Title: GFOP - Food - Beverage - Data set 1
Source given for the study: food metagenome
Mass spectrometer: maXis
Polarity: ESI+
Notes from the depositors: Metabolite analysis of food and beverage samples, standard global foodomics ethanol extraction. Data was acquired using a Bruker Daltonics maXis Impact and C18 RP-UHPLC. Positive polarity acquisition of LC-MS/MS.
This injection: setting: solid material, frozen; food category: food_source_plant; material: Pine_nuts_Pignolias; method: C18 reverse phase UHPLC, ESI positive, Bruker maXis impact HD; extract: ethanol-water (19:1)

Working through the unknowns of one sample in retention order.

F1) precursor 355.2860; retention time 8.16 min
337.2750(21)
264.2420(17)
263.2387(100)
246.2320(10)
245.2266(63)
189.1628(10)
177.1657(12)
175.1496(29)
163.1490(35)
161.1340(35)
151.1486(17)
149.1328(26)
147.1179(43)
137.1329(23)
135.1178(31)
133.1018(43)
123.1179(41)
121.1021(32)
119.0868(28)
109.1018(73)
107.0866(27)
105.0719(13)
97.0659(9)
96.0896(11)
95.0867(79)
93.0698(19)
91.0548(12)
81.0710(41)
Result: Ion C21H39O4+, likely [M+H]+ of C21H38O4; structure open.
Annotated peaks: 81.0710 C6H9+; 91.0548 C7H7+; 93.0698 C7H9+; 95.0867 C7H11+; 97.0659 C6H9O+; 107.0866 C8H11+; 109.1018 C8H13+; 119.0868 C9H11+; 121.1021 C9H13+; 123.1179 C9H15+; 133.1018 C10H13+; 135.1178 C10H15+; 137.1329 C10H17+; 147.1179 C11H15+; 149.1328 C11H17+; 151.1486 C11H19+; 161.1340 C12H17+; 163.1490 C12H19+; 175.1496 C13H19+; 189.1628 C14H21+; 245.2266 C18H29+; 263.2387 C18H31O+ loss of C3H8O3; 337.2750 C21H37O3+ loss of H2O

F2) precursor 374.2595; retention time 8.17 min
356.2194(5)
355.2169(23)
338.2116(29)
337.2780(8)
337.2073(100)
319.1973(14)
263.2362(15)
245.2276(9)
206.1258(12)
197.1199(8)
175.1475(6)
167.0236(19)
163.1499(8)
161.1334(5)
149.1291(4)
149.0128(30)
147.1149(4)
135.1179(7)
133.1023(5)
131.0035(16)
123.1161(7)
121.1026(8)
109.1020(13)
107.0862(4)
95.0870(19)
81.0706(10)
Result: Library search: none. No confident formula. Low-mass fragments fit 161.1334 C12H17+, 135.1179 C10H15+, 133.1023 C10H13+, 121.1026 C9H13+, 109.1020 C8H13+, 95.0870 C7H11+, 81.0706 C6H9+.

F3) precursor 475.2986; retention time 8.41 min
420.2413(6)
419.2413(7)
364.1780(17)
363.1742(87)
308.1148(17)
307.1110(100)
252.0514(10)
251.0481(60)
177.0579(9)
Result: Ion C28H44O4P+, likely [M+H]+ of C28H43O4P; structure open. Class: Organic phosphoric acids and derivatives.
Possible structures for C28H43O4P [M+H]+ (probability): bis(2,4-ditert-butylphenyl) hydrogen phosphate, CC(C)(C)c1ccc(OP(=O)(O)Oc2ccc(C(C)(C)C)cc2C(C)(C)C)c(C(C)(C)C)c1 (0.30); bis(2,6-ditert-butylphenyl) hydrogen phosphate, CC(C)(C)c1cccc(C(C)(C)C)c1OP(=O)(O)Oc1c(C(C)(C)C)cccc1C(C)(C)C (0.07); CC(C)(C)CC(C)(C)c1ccc(OP(=O)(O)Oc2ccc(C(C)(C)CC(C)(C)C)cc2)cc1 (0.04); bis(3,5-ditert-butylphenyl) hydrogen phosphate, CC(C)(C)c1cc(OP(=O)(O)Oc2cc(C(C)(C)C)cc(C(C)(C)C)c2)cc(C(C)(C)C)c1 (0.03); other (0.56)
Annotated peaks: 307.1110 C16H20O4P+; 363.1742 C20H28O4P+

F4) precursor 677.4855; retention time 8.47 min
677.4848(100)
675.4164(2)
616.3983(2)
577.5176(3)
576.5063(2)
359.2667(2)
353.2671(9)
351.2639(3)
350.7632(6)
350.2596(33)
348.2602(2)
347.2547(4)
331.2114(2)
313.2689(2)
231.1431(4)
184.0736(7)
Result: Tentative composition C34H70NaO11+. Another ion of the same compound would help confirm this.
Annotated peaks: 184.0736 C9H12O4+•; 677.4848 precursor

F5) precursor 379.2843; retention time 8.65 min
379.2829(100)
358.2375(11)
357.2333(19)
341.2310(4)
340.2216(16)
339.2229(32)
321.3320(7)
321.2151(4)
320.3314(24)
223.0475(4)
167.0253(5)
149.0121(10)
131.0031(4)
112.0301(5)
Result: Composition C21H40NaO4+; not identified further. Another ion of the same compound would help confirm this. Some main peaks are unassigned, so the spectrum may be mixed.

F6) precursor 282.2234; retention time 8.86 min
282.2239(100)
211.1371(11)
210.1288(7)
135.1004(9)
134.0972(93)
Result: Tentatively N-phenyl-4-(2,4,4-trimethylpentan-2-yl)aniline, CC(C)(C)CC(C)(C)c1ccc(Nc2ccccc2)cc1 (C20H27N, [M+H]+). Class: Benzene and substituted derivatives.
Possible structures for C20H27N [M+H]+ (probability): N-phenyl-4-(2,4,4-trimethylpentan-2-yl)aniline, CC(C)(C)CC(C)(C)c1ccc(Nc2ccccc2)cc1 (0.58); DBDPA, CC(C)(C)c1ccc(Nc2ccc(C(C)(C)C)cc2)cc1 (0.10); 4-(2-methylheptan-2-yl)-N-phenylaniline, CCCCCC(C)(C)c1ccc(Nc2ccccc2)cc1 (0.06); other (0.26)
Annotated peaks: 134.0972 C9H12N+; 210.1288 C15H16N+ loss of C5H12; 211.1371 C15H17N+•; 282.2239 precursor

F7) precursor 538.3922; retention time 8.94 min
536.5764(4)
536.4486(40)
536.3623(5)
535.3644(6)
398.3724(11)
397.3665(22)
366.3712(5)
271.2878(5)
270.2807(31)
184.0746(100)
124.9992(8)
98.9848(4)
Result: Tentative composition C27H57NO7P+. A better scan would help confirm this.
Annotated peaks: 98.9848 H4O4P+; 124.9992 C2H6O4P+; 184.0746 C5H15NO4P+; 270.2807 C17H36NO+; 366.3712 C24H48NO+; 397.3665 C25H49O3+

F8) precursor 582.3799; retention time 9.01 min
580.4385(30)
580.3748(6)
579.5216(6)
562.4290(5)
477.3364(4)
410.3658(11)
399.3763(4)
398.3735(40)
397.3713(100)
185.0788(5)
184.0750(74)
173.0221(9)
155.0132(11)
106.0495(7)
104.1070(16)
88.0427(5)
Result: Tentatively the lipid LPS 22:0 (C28H56NO9P, [M+H]+).
Annotated peaks: 104.1070 C5H14NO+; 106.0495 C3H8NO3+; 173.0221 C3H10O6P+; 397.3713 C25H49O3+; 410.3658 C25H48NO3+; 477.3364 C25H50O6P+

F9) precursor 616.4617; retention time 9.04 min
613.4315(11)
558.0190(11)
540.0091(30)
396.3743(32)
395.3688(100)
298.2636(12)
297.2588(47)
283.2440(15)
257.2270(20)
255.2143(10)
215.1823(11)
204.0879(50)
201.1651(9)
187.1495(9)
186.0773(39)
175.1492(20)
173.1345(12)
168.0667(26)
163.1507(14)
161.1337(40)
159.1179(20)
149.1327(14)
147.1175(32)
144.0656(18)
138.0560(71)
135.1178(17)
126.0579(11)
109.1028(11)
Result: Ion C37H62NO6+, likely [M+H]+ of C37H61NO6; structure open. A better scan would help confirm this.
Possible structures for C37H61NO6 [M+H]+ (probability): CCC(C=CC(C)C1CCC2C3CC=C4CC(OC5OC(CO)C(O)C(O)C5NC(C)=O)CCC4(C)C3CCC12C)C(C)C (in silico) (0.15); other (0.85)
Annotated peaks: 135.1178 C10H15+; 138.0560 C7H8NO2+; 144.0656 C6H10NO3+; 147.1175 C11H15+; 149.1327 C11H17+; 159.1179 C12H15+; 161.1337 C12H17+; 168.0667 C8H10NO3+; 175.1492 C13H19+; 186.0773 C8H12NO4+; 187.1495 C14H19+; 201.1651 C15H21+; 204.0879 C8H14NO5+; 257.2270 C19H29+; 283.2440 C21H31+; 297.2588 C22H33+; 395.3688 C29H47+

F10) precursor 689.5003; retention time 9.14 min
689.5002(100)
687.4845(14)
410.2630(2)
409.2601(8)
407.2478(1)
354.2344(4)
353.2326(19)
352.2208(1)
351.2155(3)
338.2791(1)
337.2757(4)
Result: Tentative composition C39H70NaO8+.
Annotated peaks: 337.2757 C21H37O3+; 689.5002 precursor

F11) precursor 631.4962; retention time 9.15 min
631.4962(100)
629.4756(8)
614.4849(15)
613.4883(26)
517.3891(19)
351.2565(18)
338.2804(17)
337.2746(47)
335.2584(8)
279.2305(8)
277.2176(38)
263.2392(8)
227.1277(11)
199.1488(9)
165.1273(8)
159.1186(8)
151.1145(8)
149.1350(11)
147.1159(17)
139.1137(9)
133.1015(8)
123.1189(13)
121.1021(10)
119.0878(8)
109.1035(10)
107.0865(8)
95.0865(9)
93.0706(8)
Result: Tentative composition C39H67O6+.
Annotated peaks: 93.0706 C7H9+; 95.0865 C7H11+; 107.0865 C8H11+; 121.1021 C9H13+; 133.1015 C10H13+; 165.1273 C11H17O+; 199.1488 C15H19+; 227.1277 C12H19O4+; 263.2392 C18H31O+; 277.2176 C18H29O2+; 279.2305 C18H31O2+; 335.2584 C21H35O3+; 337.2746 C21H37O3+; 351.2565 C21H35O4+; 517.3891 C32H53O5+; 613.4883 C39H65O5+ loss of H2O; 631.4962 precursor

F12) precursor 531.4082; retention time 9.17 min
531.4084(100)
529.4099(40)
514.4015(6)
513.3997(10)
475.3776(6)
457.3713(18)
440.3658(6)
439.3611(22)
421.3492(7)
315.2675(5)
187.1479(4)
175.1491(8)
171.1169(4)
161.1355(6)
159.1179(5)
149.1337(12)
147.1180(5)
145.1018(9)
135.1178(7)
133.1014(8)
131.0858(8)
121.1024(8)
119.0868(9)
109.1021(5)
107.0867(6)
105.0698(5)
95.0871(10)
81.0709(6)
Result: Tentative composition C33H55O5+. A better scan would help confirm this.
Annotated peaks: 81.0709 C6H9+; 105.0698 C8H9+; 107.0867 C8H11+; 109.1021 C8H13+; 119.0868 C9H11+; 121.1024 C9H13+; 131.0858 C10H11+; 133.1014 C10H13+; 135.1178 C10H15+; 145.1018 C11H13+; 147.1180 C11H15+; 149.1337 C11H17+; 159.1179 C12H15+; 171.1169 C13H15+; 175.1491 C13H19+; 187.1479 C14H19+; 315.2675 C22H35O+; 421.3492 C30H45O+; 439.3611 C30H47O2+ loss of C3H8O3; 457.3713 C30H49O3+ loss of C3H6O2; 475.3776 C30H51O4+ loss of C3H4O; 514.4015 C33H54O4+•; 531.4084 precursor

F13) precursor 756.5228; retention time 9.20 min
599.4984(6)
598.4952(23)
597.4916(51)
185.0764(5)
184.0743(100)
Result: Tentatively the lipid PE 36:4;O (C41H74NO9P, [M+H]+).
Annotated peaks: 184.0743 C5H15NO4P+

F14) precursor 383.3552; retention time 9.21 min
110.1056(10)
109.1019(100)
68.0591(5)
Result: Ion C24H47O3+, likely [M+H]+ of C24H46O3; structure open.
Annotated peaks: 109.1019 C8H13+

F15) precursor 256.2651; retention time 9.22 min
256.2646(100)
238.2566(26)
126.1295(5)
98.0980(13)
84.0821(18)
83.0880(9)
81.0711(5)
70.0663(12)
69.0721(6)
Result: Composition C16H34NO+; not identified further. A better scan would help confirm this.
